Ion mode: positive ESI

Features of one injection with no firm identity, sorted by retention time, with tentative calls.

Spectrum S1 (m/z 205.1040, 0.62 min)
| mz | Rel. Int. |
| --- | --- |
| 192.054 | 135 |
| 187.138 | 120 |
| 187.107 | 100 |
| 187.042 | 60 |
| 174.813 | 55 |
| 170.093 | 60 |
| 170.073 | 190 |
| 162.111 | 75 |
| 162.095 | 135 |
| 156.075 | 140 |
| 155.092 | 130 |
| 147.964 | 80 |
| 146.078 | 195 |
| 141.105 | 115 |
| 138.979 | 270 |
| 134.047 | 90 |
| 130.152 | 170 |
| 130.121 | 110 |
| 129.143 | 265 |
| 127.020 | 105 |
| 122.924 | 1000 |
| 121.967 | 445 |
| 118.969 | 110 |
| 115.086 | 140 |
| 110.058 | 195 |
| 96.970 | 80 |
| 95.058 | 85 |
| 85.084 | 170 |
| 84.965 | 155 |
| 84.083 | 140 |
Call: Precursor loses HNCO to 162.095. By mass alone: 115.086 C5H11N2O+, 84.083 C5H10N+.

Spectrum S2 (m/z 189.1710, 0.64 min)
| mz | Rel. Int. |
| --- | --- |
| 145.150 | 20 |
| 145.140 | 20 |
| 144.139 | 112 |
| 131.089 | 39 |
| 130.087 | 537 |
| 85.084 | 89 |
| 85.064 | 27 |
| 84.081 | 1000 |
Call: By mass alone: 84.081 C5H10N+. Formula candidates: C8H21N4O+ 0.16.

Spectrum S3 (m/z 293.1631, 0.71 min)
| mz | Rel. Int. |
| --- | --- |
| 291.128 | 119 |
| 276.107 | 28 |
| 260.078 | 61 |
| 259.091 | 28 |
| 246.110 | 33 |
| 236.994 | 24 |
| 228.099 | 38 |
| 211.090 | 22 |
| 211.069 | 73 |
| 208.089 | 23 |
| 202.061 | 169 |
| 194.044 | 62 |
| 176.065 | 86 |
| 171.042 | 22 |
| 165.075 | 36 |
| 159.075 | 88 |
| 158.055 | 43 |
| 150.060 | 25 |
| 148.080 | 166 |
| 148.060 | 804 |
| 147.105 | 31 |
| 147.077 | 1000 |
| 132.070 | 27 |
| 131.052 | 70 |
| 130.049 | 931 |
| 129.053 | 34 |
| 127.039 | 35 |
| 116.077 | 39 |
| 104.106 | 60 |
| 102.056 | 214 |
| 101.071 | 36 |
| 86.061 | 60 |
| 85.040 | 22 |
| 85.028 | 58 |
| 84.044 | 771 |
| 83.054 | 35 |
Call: By mass alone: 104.106 C5H14NO+, 102.056 C4H8NO2+, 86.061 C4H8NO+. Formula candidates: C14H21N4O3+ 0.28.

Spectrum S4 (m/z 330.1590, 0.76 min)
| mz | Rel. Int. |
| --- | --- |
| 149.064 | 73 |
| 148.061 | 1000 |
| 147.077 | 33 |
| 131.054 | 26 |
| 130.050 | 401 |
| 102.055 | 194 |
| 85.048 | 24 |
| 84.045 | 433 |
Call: By mass alone: 102.055 C4H8NO2+.

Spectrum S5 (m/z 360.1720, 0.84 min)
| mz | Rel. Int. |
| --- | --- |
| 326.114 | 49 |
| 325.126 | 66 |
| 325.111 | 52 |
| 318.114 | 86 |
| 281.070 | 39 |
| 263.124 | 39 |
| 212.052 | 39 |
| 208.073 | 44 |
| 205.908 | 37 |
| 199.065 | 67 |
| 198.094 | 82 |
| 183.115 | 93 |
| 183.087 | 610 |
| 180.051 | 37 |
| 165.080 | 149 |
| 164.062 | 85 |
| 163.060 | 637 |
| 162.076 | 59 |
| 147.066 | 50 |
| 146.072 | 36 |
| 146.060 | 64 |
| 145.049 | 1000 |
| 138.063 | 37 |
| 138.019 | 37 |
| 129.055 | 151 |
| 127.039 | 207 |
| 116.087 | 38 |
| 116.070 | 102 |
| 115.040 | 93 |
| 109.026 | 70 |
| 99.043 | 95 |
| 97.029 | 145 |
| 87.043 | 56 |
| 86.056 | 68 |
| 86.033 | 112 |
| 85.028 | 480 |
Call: Ion formula probably C16H26NO8+. The call may need more than this one scan. Confidence 0.60.
Peak formulas, by exact mass: m/z 85.028 C4H5O2+; m/z 87.043 C4H7O2+; m/z 97.029 C5H5O2+; m/z 99.043 C5H7O2+; m/z 115.040 C5H7O3+; m/z 127.039 C6H7O3+; m/z 129.055 C6H9O3+; m/z 145.049 C6H9O4+; m/z 147.066 C6H11O4+; m/z 162.076 C6H12NO4+; m/z 163.060 C6H11O5+; m/z 183.087 C6H15O6+; m/z 325.126 C16H21O7+

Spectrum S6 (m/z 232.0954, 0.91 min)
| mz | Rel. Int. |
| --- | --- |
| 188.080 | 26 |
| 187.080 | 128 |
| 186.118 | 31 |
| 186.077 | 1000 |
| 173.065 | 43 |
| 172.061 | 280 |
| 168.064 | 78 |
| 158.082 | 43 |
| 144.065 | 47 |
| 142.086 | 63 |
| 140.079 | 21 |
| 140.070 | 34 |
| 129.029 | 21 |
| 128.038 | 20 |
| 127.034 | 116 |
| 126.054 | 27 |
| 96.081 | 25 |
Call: Formula candidates: C8H14N3O5+ 0.37.

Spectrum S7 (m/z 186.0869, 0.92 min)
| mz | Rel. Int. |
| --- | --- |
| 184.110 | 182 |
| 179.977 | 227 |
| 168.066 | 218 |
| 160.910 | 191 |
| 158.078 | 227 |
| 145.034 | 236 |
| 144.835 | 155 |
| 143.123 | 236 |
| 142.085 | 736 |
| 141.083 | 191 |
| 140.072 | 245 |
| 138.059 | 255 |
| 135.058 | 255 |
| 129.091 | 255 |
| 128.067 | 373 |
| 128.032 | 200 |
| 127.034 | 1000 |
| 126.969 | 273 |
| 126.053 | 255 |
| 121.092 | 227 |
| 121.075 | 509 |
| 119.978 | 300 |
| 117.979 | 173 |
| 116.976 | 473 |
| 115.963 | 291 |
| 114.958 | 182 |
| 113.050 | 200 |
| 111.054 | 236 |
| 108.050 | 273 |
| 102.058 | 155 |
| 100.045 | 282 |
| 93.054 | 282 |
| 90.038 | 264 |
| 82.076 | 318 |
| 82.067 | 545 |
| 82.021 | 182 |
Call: Precursor loses C2H5NO2 to 111.054. By mass alone: 93.054 C3H9O3+, 82.067 C5H8N+.

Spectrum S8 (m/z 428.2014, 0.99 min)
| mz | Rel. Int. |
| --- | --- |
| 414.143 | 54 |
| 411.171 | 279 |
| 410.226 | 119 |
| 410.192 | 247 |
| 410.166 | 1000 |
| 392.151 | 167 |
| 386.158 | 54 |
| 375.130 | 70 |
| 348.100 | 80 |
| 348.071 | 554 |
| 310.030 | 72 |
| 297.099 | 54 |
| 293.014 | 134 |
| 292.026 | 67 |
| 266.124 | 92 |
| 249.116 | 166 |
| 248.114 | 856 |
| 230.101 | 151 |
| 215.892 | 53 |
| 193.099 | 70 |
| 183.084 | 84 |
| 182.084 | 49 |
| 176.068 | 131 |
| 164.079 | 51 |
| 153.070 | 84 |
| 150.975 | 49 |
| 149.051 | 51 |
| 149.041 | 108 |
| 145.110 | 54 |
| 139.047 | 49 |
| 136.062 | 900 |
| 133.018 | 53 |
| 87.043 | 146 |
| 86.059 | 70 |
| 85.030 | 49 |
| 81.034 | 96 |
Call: By mass alone: 87.043 C4H7O2+, 86.059 C4H8NO+. Formula candidates: C23H30N3O3S+ 0.17.

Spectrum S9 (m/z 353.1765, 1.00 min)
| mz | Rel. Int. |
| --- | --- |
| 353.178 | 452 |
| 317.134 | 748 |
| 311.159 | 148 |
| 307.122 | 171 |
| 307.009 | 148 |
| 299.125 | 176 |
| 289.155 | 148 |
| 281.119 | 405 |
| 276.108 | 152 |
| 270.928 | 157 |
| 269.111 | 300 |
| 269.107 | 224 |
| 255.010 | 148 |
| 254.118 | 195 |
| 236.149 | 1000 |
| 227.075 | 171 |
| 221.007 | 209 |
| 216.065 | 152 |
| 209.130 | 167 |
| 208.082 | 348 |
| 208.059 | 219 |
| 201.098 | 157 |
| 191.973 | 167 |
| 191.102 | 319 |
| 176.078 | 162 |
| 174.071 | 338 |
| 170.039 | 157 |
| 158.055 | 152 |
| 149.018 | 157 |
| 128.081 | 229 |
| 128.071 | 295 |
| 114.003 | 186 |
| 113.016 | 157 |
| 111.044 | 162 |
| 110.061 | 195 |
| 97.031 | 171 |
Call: Precursor loses CH2O2 + H2O to 289.155.

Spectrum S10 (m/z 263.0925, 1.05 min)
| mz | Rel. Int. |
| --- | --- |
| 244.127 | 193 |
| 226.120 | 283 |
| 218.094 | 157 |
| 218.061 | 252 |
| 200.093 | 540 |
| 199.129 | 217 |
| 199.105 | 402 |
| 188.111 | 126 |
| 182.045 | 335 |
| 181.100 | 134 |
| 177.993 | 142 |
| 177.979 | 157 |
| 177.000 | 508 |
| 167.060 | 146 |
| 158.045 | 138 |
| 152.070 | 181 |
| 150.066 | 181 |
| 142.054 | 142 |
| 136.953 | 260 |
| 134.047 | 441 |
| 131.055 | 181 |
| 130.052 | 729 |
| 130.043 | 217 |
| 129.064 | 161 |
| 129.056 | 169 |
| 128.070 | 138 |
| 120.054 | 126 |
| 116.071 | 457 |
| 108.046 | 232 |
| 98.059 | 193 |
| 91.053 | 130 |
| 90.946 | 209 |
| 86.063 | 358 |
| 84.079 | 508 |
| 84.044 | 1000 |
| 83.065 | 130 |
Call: Precursor loses C5H7NO3 to 134.047. By mass alone: 116.071 C5H10NO2+, 84.079 C5H10N+.

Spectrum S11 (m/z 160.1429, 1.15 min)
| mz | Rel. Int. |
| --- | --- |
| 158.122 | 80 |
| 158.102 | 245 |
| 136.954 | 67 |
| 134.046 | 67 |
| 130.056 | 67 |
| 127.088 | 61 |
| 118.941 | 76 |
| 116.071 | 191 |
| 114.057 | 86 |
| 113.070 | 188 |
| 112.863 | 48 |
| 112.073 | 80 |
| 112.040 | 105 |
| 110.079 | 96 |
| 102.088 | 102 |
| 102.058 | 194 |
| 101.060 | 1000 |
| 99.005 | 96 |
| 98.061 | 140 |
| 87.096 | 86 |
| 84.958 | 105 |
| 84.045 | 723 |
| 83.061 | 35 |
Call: Not annotated.

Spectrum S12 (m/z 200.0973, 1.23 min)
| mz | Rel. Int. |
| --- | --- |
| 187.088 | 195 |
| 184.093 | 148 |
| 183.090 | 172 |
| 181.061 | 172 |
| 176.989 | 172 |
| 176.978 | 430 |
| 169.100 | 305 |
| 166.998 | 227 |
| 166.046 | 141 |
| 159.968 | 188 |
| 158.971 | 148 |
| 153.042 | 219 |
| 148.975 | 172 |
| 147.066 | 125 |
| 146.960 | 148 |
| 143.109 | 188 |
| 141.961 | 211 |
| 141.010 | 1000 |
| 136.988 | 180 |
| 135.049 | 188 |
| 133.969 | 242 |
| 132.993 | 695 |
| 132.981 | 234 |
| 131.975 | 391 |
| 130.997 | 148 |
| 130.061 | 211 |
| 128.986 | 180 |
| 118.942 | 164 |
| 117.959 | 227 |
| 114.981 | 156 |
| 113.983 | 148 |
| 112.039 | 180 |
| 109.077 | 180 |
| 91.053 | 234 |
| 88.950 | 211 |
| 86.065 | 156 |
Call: By mass alone: 109.077 C6H9N2+.

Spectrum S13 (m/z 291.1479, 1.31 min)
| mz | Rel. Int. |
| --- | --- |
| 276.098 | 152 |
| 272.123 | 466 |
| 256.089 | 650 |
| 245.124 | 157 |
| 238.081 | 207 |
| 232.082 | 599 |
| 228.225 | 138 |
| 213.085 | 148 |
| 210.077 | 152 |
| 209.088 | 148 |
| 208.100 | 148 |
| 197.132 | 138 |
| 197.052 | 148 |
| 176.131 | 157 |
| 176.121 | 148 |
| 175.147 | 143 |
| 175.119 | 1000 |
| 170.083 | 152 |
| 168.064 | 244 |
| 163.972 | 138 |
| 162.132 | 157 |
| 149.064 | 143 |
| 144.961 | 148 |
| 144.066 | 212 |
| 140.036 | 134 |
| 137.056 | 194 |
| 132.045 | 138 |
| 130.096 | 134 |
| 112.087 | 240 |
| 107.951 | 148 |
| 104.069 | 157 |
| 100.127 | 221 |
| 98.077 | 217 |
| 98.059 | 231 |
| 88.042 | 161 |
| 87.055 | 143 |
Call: By mass alone: 104.069 C4H10NO2+, 87.055 C3H7N2O+.

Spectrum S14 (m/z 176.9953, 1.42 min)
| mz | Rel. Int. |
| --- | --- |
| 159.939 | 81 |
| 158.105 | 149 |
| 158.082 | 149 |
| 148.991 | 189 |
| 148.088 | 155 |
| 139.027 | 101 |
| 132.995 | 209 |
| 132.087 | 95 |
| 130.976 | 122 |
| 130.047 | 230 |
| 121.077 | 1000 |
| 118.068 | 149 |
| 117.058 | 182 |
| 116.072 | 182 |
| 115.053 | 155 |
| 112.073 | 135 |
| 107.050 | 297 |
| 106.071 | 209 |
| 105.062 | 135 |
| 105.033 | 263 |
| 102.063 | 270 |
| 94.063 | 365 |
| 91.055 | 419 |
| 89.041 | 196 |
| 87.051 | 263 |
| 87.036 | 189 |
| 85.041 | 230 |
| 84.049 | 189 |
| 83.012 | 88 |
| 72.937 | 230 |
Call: Unassigned.

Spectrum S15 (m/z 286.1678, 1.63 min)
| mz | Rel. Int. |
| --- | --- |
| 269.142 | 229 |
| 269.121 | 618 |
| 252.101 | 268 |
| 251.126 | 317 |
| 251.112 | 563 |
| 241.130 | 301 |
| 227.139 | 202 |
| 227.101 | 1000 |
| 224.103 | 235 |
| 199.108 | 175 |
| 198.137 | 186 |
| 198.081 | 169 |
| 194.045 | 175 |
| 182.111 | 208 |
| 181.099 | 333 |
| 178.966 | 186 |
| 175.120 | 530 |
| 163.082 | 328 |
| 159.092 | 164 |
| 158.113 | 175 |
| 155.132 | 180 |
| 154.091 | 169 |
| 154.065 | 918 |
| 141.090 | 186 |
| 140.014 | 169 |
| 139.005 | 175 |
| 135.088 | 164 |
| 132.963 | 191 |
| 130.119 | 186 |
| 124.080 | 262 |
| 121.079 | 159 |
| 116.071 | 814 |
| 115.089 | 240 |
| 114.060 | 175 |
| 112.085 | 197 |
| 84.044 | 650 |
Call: Precursor loses H2O + NH3 to 251.126. By mass alone: 116.071 C5H10NO2+.

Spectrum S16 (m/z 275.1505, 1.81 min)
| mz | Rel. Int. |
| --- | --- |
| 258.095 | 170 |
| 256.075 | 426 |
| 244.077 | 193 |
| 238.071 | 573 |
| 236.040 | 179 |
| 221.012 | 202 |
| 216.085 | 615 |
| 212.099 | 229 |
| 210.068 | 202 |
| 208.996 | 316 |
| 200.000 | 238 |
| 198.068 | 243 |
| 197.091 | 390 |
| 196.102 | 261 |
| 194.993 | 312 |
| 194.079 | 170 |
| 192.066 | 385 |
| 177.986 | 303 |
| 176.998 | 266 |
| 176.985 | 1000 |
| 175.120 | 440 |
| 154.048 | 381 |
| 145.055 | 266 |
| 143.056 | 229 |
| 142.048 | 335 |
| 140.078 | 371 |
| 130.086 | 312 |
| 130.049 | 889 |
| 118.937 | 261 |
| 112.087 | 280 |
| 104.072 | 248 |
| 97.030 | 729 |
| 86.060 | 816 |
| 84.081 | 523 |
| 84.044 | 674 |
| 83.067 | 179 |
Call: By mass alone: 104.072 C4H10NO2+, 86.060 C4H8NO+, 84.081 C5H10N+.
